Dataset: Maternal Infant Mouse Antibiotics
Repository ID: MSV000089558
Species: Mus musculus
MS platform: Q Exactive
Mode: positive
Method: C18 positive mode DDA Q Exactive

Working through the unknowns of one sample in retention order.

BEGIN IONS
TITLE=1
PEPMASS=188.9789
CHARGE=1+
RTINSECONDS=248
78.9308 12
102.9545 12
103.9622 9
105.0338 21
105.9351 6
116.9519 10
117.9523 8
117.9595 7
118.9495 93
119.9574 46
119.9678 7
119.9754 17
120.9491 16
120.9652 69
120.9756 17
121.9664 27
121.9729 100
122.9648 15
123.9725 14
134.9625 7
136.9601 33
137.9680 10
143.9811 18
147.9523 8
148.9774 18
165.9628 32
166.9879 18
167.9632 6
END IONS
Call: Likely inorganic or metal-containing ion. Estimated probability 0.80.

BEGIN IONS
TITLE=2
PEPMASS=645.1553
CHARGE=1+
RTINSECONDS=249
54.0698 4
67.0300 4 C3H3N2+
70.0770 4
92.0755 6
101.1058 5
148.8236 6
168.0770 48 C7H10N3O2+
200.0818 7
242.0927 7
243.0875 7
244.0956 25
257.1038 17
259.1194 100
260.1234 7
305.0710 71
306.0739 9
318.8946 5
323.0827 12
333.1317 8
358.8727 6
418.1855 6
490.4495 6
597.9585 6
END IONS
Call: Best ion formula, uncertain: C26H29N8O8S2+. Estimated probability 0.86.

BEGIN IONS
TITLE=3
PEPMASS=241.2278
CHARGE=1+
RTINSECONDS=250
55.0548 5 C4H7+
57.0704 7 C4H9+
61.0401 9
69.0704 17 C5H9+
73.0400 58 C2H5N2O+
81.0701 6 C6H9+
83.0858 12 C6H11+
85.1013 4 C6H13+
90.9767 4
95.0857 7 C7H11+
97.0649 5 C6H9O+
97.1013 9 C7H13+
99.0805 4 C6H11O+
100.1122 9 C6H14N+
107.0856 6 C8H11+
109.1013 4 C8H13+
111.1170 5 C8H15+
121.1014 5 C9H13+
123.0805 5 C8H11O+
147.1168 4
160.0767 3
169.0860 4
177.9564 4
183.1378 4
198.2218 30 C13H28N+ loss of HNCO
199.2248 3
223.1686 3
241.2279 100 C14H29N2O+ (precursor)
END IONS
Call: Ion C14H29N2O+, likely [M+H]+ of C14H28N2O; structure open. Estimated probability 0.86.
Chance of each structure for C14H28N2O [M+H]+: 5,5-dipentyl-1,3-diazinan-2-one, CCCCCC1(CCCCC)CNC(=O)NC1 8%; 4-undecylimidazolidin-2-one, CCCCCCCCCCCC1CNC(=O)N1 8%; none of these 84%

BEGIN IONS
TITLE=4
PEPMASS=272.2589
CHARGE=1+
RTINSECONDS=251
57.0704 7 C4H9+
67.0547 6 C5H7+
69.0339 8 C4H5O+
69.0704 6 C5H9+
81.0702 11 C6H9+
86.0604 5 C4H8NO+
93.0701 8 C7H9+
95.0858 12 C7H11+
97.0651 5 C6H9O+
100.0759 13 C5H10NO+
107.0856 7 C8H11+
109.1014 9 C8H13+
115.0392 22
121.1014 9 C9H13+
123.1169 8 C9H15+
135.1170 6 C10H15+
152.1440 5
171.1015 8
208.2064 6 C14H26N+ loss of C2H8O2
221.9310 7
236.2009 8
237.1853 10
249.9260 6
254.2118 39
254.2483 100 C16H32NO+ loss of H2O
255.2151 6
255.2513 20
272.2589 36 C16H34NO2+ (precursor)
END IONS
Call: Ion C16H34NO2+, likely [M+H]+ of C16H33NO2; structure open. Estimated probability 0.72.
Chance of each structure for C16H33NO2 [M+H]+: 9-hydroxyhexadecanamide, CCCCCCCC(O)CCCCCCCC(N)=O 22%; 3-dehydrohexadecasphinganine, CCCCCCCCCCCCCC(=O)C(N)CO 8%; none of these 70%

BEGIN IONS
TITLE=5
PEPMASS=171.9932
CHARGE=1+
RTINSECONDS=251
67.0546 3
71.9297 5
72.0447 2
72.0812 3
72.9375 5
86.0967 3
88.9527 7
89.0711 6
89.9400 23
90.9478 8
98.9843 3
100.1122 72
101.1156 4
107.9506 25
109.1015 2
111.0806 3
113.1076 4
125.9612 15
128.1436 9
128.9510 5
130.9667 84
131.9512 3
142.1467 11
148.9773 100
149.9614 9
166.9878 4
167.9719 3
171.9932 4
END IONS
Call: Likely inorganic or metal-containing ion. Estimated probability 0.80.

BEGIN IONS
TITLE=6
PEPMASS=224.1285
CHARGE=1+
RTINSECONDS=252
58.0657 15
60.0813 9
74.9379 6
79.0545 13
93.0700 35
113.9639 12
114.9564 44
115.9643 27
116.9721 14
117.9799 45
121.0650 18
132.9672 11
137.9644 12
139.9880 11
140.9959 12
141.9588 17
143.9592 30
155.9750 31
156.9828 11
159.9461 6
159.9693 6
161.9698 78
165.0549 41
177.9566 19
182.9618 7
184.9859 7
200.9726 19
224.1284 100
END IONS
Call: Composition C12H18NO3+; not identified further. This scan alone may not settle the call. Much of the strong signal is not assigned to this ion.

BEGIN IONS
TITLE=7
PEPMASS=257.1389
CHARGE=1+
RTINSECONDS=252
57.0704 8 C4H9+
58.0657 18
67.0547 8 C5H7+
69.0703 9 C5H9+
71.0860 15 C5H11+
76.0759 13
81.0701 11 C6H9+
83.0857 10 C6H11+
93.0701 9 C7H9+
95.0857 17 C7H11+
104.1072 86
105.0337 55 C7H5O+
105.0700 9 C8H9+
107.0859 11 C8H11+
109.1014 91 C8H13+
119.0858 18 C9H11+
121.1015 9 C9H13+
135.1172 11 C10H15+
137.0961 45 C9H13O+
149.0603 15
165.0911 17 C10H13O2+ loss of C3H8O3
169.1226 100 C10H17O2+ loss of C3H4O3
170.1262 10
205.8813 9
207.8759 82
223.1697 19
225.8866 54
235.8710 61
END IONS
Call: Ion C13H21O5+, likely [M+H]+ of C13H20O5; structure open. Estimated probability 0.77.
Chance of each structure for C13H20O5 [M+H]+: COC(=O)C1(C)CCC(C(=O)OC(C)=O)C1(C)C 11%; none of these 89%

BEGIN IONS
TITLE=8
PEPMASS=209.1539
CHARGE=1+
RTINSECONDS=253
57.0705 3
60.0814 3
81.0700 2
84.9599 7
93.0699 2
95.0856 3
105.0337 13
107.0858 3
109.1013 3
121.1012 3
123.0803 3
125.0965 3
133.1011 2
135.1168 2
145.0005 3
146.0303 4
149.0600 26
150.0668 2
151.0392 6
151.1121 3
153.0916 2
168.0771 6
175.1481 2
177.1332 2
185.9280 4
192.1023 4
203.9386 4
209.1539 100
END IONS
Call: Best ion formula, uncertain: C13H21O2+. This scan alone may not settle the call.
